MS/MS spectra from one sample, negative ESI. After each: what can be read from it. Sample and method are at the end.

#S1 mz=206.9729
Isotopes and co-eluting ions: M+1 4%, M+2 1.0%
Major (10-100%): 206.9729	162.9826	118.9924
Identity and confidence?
Likely inorganic or metal-containing ion. Confidence 0.80. Observed at 18.2 min. Energy setting: 25.

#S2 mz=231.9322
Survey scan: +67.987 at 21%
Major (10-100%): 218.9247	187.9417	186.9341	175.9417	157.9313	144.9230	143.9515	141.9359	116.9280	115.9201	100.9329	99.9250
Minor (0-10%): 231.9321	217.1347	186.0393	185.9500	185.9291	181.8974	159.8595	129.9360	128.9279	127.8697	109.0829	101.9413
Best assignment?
Likely inorganic or metal-containing ion. Confidence 0.80. Observed at 18.2 min. Energy setting: 25.

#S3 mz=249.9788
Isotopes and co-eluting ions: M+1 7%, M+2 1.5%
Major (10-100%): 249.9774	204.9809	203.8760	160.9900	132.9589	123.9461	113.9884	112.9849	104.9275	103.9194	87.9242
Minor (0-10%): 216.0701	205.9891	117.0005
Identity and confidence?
Likely inorganic or metal-containing ion. Confidence 0.80. Observed at 18.2 min. Energy setting: 25.

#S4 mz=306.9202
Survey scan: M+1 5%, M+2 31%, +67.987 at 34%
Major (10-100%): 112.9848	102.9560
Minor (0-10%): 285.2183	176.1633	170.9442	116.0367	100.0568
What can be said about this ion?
Likely inorganic or metal-containing ion. Confidence 0.80. Observed at 18.2 min. Energy setting: 25.

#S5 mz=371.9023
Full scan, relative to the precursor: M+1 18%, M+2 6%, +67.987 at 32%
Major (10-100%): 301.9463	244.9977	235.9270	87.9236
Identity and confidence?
Likely inorganic or metal-containing ion. Confidence 0.65. Observed at 18.2 min. Energy setting: 25.

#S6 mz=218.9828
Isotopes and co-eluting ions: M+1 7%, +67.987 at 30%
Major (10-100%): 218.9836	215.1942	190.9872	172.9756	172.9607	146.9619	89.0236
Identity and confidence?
Likely inorganic or metal-containing ion. Confidence 0.80. Observed at 18.2 min. Energy setting: 25.

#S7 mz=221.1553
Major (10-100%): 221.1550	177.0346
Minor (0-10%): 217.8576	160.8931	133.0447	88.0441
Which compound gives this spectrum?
The ion is C14H21O2-. Possibly formed in the source. The spectrum may be mixed. Observed at 18.2 min. Energy setting: 25.

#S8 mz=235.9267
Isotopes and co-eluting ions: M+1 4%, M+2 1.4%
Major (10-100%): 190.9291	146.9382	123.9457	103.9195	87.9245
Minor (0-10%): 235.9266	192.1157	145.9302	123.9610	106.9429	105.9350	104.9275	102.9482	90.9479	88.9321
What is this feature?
Likely inorganic or metal-containing ion. Confidence 0.80. Observed at 18.3 min. Energy setting: 25.

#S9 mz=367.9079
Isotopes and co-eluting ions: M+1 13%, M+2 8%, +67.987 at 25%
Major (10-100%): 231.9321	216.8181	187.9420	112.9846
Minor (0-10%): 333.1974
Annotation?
Likely inorganic or metal-containing ion. Confidence 0.80. Observed at 18.3 min. Energy setting: 25.

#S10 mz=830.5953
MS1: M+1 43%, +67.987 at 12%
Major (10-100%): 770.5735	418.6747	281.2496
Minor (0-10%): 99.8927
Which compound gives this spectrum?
Ion C45H85NO10P-, likely [M+HCOO]- of C44H84NO8P; structure open. Likely class: Glycerophospholipids. Confidence 0.81. Observed at 18.3 min. Energy setting: 25.
Peaks:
  281.2496: C18H33O2-
  770.5735: C43H81NO8P- loss of C2H4O2

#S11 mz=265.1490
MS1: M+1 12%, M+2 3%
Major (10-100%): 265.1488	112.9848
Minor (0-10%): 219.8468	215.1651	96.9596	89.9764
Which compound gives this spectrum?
Best ion formula, uncertain: C12H25O4S-. Observed at 18.3 min. Energy setting: 25.

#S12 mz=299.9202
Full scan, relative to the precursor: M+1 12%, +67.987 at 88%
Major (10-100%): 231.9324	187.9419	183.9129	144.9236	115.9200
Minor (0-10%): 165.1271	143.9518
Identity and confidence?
Likely inorganic or metal-containing ion. Confidence 0.80. Observed at 18.3 min. Energy setting: 25.

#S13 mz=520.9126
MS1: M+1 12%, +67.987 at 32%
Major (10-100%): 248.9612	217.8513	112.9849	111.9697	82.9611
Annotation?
Likely inorganic or metal-containing ion. Confidence 0.80. Observed at 18.3 min. Energy setting: 25.

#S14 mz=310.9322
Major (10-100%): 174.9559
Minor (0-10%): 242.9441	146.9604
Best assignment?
Likely inorganic or metal-containing ion. Confidence 0.80. The spectrum may be mixed. Observed at 18.3 min. Energy setting: 25.

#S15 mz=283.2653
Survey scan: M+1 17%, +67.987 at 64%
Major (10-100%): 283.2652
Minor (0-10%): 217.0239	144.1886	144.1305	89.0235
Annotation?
Best ion formula, uncertain: C18H35O2-. Observed at 18.3 min. Energy setting: 25.

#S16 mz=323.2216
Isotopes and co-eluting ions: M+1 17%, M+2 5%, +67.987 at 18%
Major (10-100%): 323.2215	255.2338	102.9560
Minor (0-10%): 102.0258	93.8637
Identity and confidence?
Tentatively Palmitic acid, CCCCCCCCCCCCCCCC(=O)O or a related isomer (C16H32O2, [M-H+HCOONa]-). This ion alone may not settle the call. Confidence 0.69. Observed at 18.3 min. Energy setting: 25.
Peaks:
  255.2338: C16H31O2- loss of CHNaO2
  323.2215: C17H32NaO4- precursor

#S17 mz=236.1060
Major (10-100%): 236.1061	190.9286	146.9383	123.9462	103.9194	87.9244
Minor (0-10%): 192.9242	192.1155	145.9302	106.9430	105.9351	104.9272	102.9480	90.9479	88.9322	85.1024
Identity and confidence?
Likely inorganic or metal-containing ion. Confidence 0.80. The spectrum may be mixed. Observed at 18.3 min. Energy setting: 25.

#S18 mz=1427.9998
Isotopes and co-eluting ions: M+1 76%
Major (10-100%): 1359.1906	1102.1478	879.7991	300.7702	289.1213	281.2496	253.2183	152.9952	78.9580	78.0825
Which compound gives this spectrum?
Best ion formula, uncertain: C79H145O17P2-. A better scan would help confirm this. Observed at 18.3 min. Energy setting: 25.

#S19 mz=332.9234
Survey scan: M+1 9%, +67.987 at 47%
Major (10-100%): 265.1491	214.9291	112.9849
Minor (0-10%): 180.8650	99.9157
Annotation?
Likely inorganic or metal-containing ion. Confidence 0.65. Observed at 18.3 min. Energy setting: 25.

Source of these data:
Sample origin: Homo sapiens
MS platform: ABI Sciex 6600 TripleTOF
Material: Cultured cells
Genotype: circLARP2 knockout
Strain: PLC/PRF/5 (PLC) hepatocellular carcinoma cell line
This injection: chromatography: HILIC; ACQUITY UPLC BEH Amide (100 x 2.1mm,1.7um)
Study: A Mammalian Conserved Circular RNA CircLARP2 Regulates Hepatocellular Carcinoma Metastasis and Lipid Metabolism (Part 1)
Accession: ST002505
